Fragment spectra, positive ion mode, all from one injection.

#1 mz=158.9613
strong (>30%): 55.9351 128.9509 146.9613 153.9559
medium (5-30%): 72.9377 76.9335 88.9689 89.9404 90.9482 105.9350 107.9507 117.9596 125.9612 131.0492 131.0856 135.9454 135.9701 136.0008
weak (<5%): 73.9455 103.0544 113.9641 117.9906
Likely inorganic or metal-containing ion. Estimated probability 0.80. RT 3.2 min.

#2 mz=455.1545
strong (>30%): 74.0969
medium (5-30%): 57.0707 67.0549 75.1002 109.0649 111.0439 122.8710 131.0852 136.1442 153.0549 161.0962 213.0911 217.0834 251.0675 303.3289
Fragments with one fitting formula: 161.0962 C11H13O+, 153.0549 C8H9O3+, 111.0439 C6H7O2+, 109.0649 C7H9O+, 74.0969 C4H12N+. RT 3.2 min.

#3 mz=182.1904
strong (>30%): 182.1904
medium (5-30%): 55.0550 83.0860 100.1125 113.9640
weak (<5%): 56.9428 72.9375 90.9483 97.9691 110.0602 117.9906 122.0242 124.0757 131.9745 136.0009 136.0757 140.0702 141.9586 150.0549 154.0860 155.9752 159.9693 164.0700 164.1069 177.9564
Composition C12H24N+; not identified further. A better scan would help confirm this. Estimated probability 0.98. RT 3.2 min.
Peak assignments: 55.0550 C4H7+ (C8H17N lost); 83.0860 C6H11+ (C6H13N lost); 100.1125 C6H14N+ (C6H10 lost); 182.1904 C12H24N+ precursor

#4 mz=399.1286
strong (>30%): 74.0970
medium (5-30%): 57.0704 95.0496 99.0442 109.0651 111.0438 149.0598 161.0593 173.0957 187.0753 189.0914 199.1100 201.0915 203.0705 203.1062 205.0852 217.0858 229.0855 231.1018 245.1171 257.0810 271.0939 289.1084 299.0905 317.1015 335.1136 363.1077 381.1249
Ion C18H23O10+, likely [M+H]+ of C18H22O10; structure open. RT 3.2 min.

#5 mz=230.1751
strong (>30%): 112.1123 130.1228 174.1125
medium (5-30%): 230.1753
[M+H]+ of C12H23NO3, probably Icaridin, CCC(C)OC(=O)N1CCCCC1CCO. Likely class: Piperidines. Estimated probability 0.81. RT 3.2 min.
Ranked candidates for C12H23NO3 [M+H]+: Icaridin, CCC(C)OC(=O)N1CCCCC1CCO: 81%; none of these: 19%
Peak assignments: 112.1123 C7H14N+ (C5H10O3 lost); 130.1228 C7H16NO+ from *N1CCCCC1CCO; 174.1125 C8H16NO3+ from *OC(=O)N1CCCCC1CCO; 230.1753 C12H24NO3+ precursor

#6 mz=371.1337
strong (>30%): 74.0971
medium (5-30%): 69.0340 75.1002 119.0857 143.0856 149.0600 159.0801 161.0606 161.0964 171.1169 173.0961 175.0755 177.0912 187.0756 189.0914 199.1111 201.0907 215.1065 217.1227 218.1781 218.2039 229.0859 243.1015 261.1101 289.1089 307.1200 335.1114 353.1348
Ion C17H23O9+, likely [M+H]+ of C17H22O9; structure open. Estimated probability 0.92. RT 3.3 min.
Peak assignments: 69.0340 C4H5O+; 119.0857 C9H11+; 143.0856 C11H11+; 149.0600 C9H9O2+; 159.0801 C11H11O+; 161.0606 C10H9O2+; 161.0964 C11H13O+; 171.1169 C13H15+; 173.0961 C12H13O+ (C5H10O8 lost); 175.0755 C11H11O2+ (C6H12O7 lost); 177.0912 C11H13O2+ (C6H10O7 lost); 187.0756 C12H11O2+ (C5H12O7 lost); 189.0914 C12H13O2+ (C5H10O7 lost); 201.0907 C13H13O2+ (C4H10O7 lost); 215.1065 C14H15O2+ (C3H8O7 lost); 217.1227 C14H17O2+ (C3H6O7 lost); 229.0859 C14H13O3+ (C3H10O6 lost); 243.1015 C15H15O3+ (C2H8O6 lost)

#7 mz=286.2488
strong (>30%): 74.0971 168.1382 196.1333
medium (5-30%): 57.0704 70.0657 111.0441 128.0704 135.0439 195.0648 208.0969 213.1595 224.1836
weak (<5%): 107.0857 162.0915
Best ion formula, uncertain: C15H32N3O2+. Another ion of the same compound would help confirm this. Estimated probability 0.72. RT 3.3 min.
Peak assignments: 57.0704 C4H9+; 70.0657 C4H8N+; 74.0971 C4H12N+; 107.0857 C8H11+ (C7H21N3O2 lost); 111.0441 C6H7O2+ (C9H25N3 lost); 128.0704 C6H10NO2+ (C9H22N2 lost); 135.0439 C8H7O2+ (C7H25N3 lost); 168.1382 C10H18NO+ (C5H14N2O lost); 213.1595 C11H21N2O2+ (C4H11N lost)

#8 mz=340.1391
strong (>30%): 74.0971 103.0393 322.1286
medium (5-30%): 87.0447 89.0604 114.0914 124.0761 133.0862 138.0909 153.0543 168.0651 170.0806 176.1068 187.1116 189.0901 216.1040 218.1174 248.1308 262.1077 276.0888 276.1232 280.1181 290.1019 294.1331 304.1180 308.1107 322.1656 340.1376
Ion C16H22NO7+, likely [M+H]+ of C16H21NO7; structure open. Estimated probability 0.82. RT 3.3 min.
Peak assignments: 74.0971 C4H12N+; 87.0447 C4H7O2+; 89.0604 C4H9O2+; 103.0393 C4H7O3+; 114.0914 C6H12NO+; 124.0761 C7H10NO+; 133.0862 C6H13O3+; 138.0909 C8H12NO+; 153.0543 C8H9O3+ (C8H13NO4 lost); 168.0651 C8H10NO3+ (C8H12O4 lost); 170.0806 C8H12NO3+ (C8H10O4 lost); 176.1068 C11H14NO+ (C5H8O6 lost); 187.1116 C13H15O+ (C3H7NO6 lost); 218.1174 C13H16NO2+ (C3H6O5 lost); 262.1077 C14H16NO4+ (C2H6O3 lost); 276.1232 C15H18NO4+ (CH2O2 + H2O lost); 280.1181 C14H18NO5+ (C2H4O2 lost); 304.1180 C16H18NO5+ (2 H2O lost); 322.1286 C16H20NO6+ (H2O lost); 340.1376 C16H22NO7+ precursor

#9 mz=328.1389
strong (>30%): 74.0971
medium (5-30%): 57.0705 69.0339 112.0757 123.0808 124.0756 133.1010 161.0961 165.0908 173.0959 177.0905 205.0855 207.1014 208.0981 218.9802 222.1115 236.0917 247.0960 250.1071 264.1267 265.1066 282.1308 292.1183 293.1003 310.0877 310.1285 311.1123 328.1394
Ion C15H22NO7+, likely [M+H]+ of C15H21NO7; structure open. Estimated probability 0.82. RT 3.3 min.
Ranked candidates for C15H21NO7 [M+H]+: Sesbanimide A, C=C1COC(O)(C2OCOC(C3CC(=O)NC(=O)C3)C2O)C1C: 19%; Sesbanimide D, C=C(CO)C(C)C(=O)C1OCOC(C2CC(=O)NC(=O)C2)C1O: 7%; C=C1CC(C)C(O)(C2OCOC(C3CC(=O)N=C(O)C3)C2O)O1: 4%; none of these: 70%
Peak assignments: 57.0705 C4H9+; 69.0339 C4H5O+; 74.0971 C4H12N+; 112.0757 C6H10NO+; 123.0808 C8H11O+; 124.0756 C7H10NO+; 133.1010 C10H13+ (C5H9NO7 lost); 161.0961 C11H13O+ (C4H9NO6 lost); 165.0908 C10H13O2+ (C5H9NO5 lost); 173.0959 C12H13O+ (C3H9NO6 lost); 177.0905 C11H13O2+ (C4H9NO5 lost); 205.0855 C12H13O3+ (C3H9NO4 lost); 207.1014 C12H15O3+ (C3H7NO4 lost); 208.0981 C11H14NO3+ (C4H8O4 lost); 236.0917 C12H14NO4+ (C3H8O3 lost); 250.1071 C13H16NO4+ (C2H6O3 lost); 292.1183 C15H18NO5+ (2 H2O lost); 310.1285 C15H20NO6+ (H2O lost); 328.1394 C15H22NO7+ precursor

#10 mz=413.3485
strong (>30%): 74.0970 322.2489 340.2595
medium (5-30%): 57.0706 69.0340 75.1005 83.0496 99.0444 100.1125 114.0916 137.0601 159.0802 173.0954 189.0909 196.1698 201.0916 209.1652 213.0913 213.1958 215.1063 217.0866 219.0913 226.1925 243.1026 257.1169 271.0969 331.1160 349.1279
Best ion formula, uncertain: C22H45N4O3+. Estimated probability 0.53. RT 3.3 min.
Peak assignments: 57.0706 C4H9+; 69.0340 C4H5O+; 74.0970 C4H12N+; 83.0496 C5H7O+; 99.0444 C5H7O2+; 100.1125 C6H14N+; 114.0916 C6H12NO+; 137.0601 C8H9O2+; 159.0802 C11H11O+; 189.0909 C12H13O2+; 196.1698 C12H22NO+; 201.0916 C13H13O2+; 209.1652 C12H21N2O+; 213.0913 C14H13O2+; 213.1958 C12H25N2O+; 215.1063 C14H15O2+ (C8H30N4O lost); 217.0866 C13H13O3+ (C9H32N4 lost); 226.1925 C12H24N3O+ (C10H21NO2 lost); 340.2595 C18H34N3O3+ (C4H11N lost)

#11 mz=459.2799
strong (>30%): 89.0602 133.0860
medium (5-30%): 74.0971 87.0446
[M+H]+ of C20H42O11, probably decaethylene glycol, OCCOCCOCCOCCOCCOCCOCCOCCOCCOCCO. Likely class: Organooxygen compounds. Estimated probability 0.89. RT 3.3 min.
Ranked candidates for C20H42O11 [M+H]+: decaethylene glycol, OCCOCCOCCOCCOCCOCCOCCOCCOCCOCCO: 89%; none of these: 11%
Peak assignments: 87.0446 C4H7O2+; 89.0602 C4H9O2+ from *CCOCCO; 133.0860 C6H13O3+ from *CCOCCOCCO

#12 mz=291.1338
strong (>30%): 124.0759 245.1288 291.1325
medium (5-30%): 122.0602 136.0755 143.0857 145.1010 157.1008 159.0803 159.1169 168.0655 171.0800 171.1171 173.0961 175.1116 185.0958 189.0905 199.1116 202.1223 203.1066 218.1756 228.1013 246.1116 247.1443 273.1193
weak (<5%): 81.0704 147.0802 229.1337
Mass differences fit CO2 to 247.1443, CH2O2 to 245.1288. Ranked ion formulas (unconfirmed): C15H19N2O4+, score 0.93. The first would be C15H18N2O4 as [M+H]+. Under C15H19N2O4+: fragments: 247.1443 C14H19N2O2+, 245.1288 C14H17N2O2+, 229.1337 C14H17N2O+, 203.1066 C13H15O2+, 202.1223 C13H16NO+, 199.1116 C14H15O+, 189.0905 C12H13O2+, 185.0958 C13H13O+, 175.1116 C12H15O+, 173.0961 C12H13O+, 171.1171 C13H15+, 171.0800 C12H11O+, 168.0655 C8H10NO3+, 159.1169 C12H15+, 159.0803 C11H11O+, 157.1008 C12H13+, 147.0802 C10H11O+, 145.1010 C11H13+, 143.0857 C11H11+, 136.0755 C8H10NO+, 124.0759 C7H10NO+, 122.0602 C7H8NO+, 81.0704 C6H9+. RT 3.4 min.

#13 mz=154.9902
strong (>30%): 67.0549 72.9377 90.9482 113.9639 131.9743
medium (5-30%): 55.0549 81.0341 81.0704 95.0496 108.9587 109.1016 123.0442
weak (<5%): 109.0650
Probably not a sample metabolite as such: iron adduct ion, FeC4H7N2O+. Estimated probability 0.95. RT 3.4 min.

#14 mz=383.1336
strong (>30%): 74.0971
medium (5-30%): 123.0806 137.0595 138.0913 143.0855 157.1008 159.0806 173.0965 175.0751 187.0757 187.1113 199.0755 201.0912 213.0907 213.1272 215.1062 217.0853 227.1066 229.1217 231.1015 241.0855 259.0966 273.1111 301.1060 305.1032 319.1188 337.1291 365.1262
Ion C18H23O9+, likely [M+H]+ of C18H22O9; structure open. Estimated probability 0.93. RT 3.4 min.
Peak assignments: 123.0806 C8H11O+; 137.0595 C8H9O2+; 143.0855 C11H11+; 157.1008 C12H13+; 159.0806 C11H11O+; 173.0965 C12H13O+; 175.0751 C11H11O2+; 187.0757 C12H11O2+ (C6H12O7 lost); 187.1113 C13H15O+ (C5H8O8 lost); 199.0755 C13H11O2+ (C5H12O7 lost); 201.0912 C13H13O2+ (C5H10O7 lost); 213.0907 C14H13O2+ (C4H10O7 lost); 213.1272 C15H17O+ (C3H6O8 lost); 227.1066 C15H15O2+ (C3H8O7 lost); 231.1015 C14H15O3+ (C4H8O6 lost); 259.0966 C15H15O4+ (C3H8O5 lost); 305.1032 C16H17O6+ (C2H6O3 lost); 319.1188 C17H19O6+ (CH2O2 + H2O lost); 337.1291 C17H21O7+ (CH2O2 lost)

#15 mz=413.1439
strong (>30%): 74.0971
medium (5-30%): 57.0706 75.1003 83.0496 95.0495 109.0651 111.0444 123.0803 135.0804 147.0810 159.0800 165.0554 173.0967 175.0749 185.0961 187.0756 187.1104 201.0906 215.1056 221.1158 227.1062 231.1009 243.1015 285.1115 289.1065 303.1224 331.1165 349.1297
Composition C19H25O10+; not identified further. A better scan would help confirm this. Some main peaks are unassigned, so the spectrum may be mixed. RT 3.4 min.

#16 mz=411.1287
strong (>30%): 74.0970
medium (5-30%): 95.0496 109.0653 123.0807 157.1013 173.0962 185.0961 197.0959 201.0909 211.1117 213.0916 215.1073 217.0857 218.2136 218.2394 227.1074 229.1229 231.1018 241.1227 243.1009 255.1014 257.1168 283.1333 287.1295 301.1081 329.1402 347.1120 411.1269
Ion C19H23O10+, likely [M+H]+ of C19H22O10; structure open. A better scan would help confirm this. Estimated probability 0.80. RT 3.4 min.
Peak assignments: 95.0496 C6H7O+; 109.0653 C7H9O+; 123.0807 C8H11O+; 157.1013 C12H13+; 173.0962 C12H13O+; 185.0961 C13H13O+; 197.0959 C14H13O+; 201.0909 C13H13O2+; 211.1117 C15H15O+; 213.0916 C14H13O2+ (C5H10O8 lost); 215.1073 C14H15O2+ (C5H8O8 lost); 217.0857 C13H13O3+ (C6H10O7 lost); 227.1074 C15H15O2+ (C4H8O8 lost); 229.1229 C15H17O2+ (C4H6O8 lost); 231.1018 C14H15O3+ (C5H8O7 lost); 241.1227 C16H17O2+ (C3H6O8 lost); 255.1014 C16H15O3+ (C3H8O7 lost); 301.1081 C17H17O5+ (C2H6O5 lost); 411.1269 C19H23O10+ precursor

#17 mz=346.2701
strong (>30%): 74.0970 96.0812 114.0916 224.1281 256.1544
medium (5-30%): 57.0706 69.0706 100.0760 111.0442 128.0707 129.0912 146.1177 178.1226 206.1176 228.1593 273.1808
Best ion formula, uncertain: C17H36N3O4+. A better scan would help confirm this. Estimated probability 0.82. RT 3.5 min.
Peak assignments: 57.0706 C4H9+; 69.0706 C5H9+; 74.0970 C4H12N+; 96.0812 C6H10N+; 100.0760 C5H10NO+; 111.0442 C6H7O2+; 114.0916 C6H12NO+; 128.0707 C6H10NO2+; 129.0912 C7H13O2+; 146.1177 C7H16NO2+; 178.1226 C11H16NO+ (C6H20N2O3 lost); 228.1593 C12H22NO3+ (C5H14N2O lost); 273.1808 C13H25N2O4+ (C4H11N lost)

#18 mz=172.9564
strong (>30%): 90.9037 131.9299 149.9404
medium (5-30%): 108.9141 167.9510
Likely inorganic or metal-containing ion. Estimated probability 0.80. RT 3.5 min.

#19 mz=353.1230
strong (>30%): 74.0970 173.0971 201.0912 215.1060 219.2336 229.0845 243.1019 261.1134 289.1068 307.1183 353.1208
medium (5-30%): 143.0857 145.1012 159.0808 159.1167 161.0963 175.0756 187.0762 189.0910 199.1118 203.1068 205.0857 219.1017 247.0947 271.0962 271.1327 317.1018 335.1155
Ion C17H21O8+, likely [M+H]+ of C17H20O8; structure open. Estimated probability 0.84. RT 3.5 min.
Peak assignments: 143.0857 C11H11+; 145.1012 C11H13+; 159.0808 C11H11O+ (C6H10O7 lost); 159.1167 C12H15+ (C5H6O8 lost); 161.0963 C11H13O+ (C6H8O7 lost); 173.0971 C12H13O+ (C5H8O7 lost); 175.0756 C11H11O2+ (C6H10O6 lost); 187.0762 C12H11O2+ (C5H10O6 lost); 189.0910 C12H13O2+ (C5H8O6 lost); 199.1118 C14H15O+ (C3H6O7 lost); 201.0912 C13H13O2+ (C4H8O6 lost); 203.1068 C13H15O2+ (C4H6O6 lost); 205.0857 C12H13O3+ (C5H8O5 lost); 219.1017 C13H15O3+ (C4H6O5 lost); 243.1019 C15H15O3+ (C2H6O5 lost); 261.1134 C15H17O4+ (C2H4O4 lost); 271.0962 C16H15O4+ (CH6O4 lost); 289.1068 C16H17O5+ (CH2O2 + H2O lost); 307.1183 C16H19O6+ (CH2O2 lost); 317.1018 C17H17O6+ (2 H2O lost); 353.1208 C17H21O8+ precursor

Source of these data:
Source given for the study: environmental samples
Instrument: Q Exactive
Study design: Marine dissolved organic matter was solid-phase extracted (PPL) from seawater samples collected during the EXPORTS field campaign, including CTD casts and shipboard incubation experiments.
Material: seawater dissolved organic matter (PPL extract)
Setting: shipboard incubation experiment
Method: LC-MS/MS positive mode, Q Exactive
Dataset: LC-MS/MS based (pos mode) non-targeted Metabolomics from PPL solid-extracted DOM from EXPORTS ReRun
